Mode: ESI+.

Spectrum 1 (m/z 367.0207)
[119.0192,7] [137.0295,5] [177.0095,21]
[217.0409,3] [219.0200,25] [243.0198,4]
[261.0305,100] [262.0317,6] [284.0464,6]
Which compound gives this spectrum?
Candidate ion formulas, none certain: C12H12N2NaO8S+, score 0.12. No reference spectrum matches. Collision energy 27.5.

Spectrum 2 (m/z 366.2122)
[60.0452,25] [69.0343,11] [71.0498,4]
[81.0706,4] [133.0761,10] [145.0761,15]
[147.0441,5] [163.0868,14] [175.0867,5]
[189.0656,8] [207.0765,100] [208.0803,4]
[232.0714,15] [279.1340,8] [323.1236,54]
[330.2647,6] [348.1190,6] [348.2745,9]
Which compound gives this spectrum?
Low-mass fragments fit 145.0761 C9H9N2+, 133.0761 C8H9N2+. No confident formula. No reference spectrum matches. Collision energy 27.5.

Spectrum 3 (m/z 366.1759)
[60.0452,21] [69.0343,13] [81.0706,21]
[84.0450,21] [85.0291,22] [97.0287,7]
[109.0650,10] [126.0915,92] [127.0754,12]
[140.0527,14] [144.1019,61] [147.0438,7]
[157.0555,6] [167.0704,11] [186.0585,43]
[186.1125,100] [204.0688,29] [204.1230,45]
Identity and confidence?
C15H28NO9+; most likely C15H27NO9 as [M+H]+. No structure assigned. Collision energy 27.5.
Peak assignments: 204.1230 C9H18NO4+; 186.1125 C9H16NO3+; 167.0704 C9H11O3+; 147.0438 C9H7O2+; 144.1019 C7H14NO2+; 127.0754 C7H11O2+; 126.0915 C7H12NO+; 109.0650 C7H9O+; 97.0287 C5H5O2+; 85.0291 C4H5O2+; 84.0450 C4H6NO+; 81.0706 C6H9+; 69.0343 C4H5O+; 60.0452 C2H6NO+

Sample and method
Organism listed for the study: Indigofera bungeana
Acquired on: Q Exactive
Title: Reference metabolome of Indigofera bungeana, several tissues, redundant spectra removed
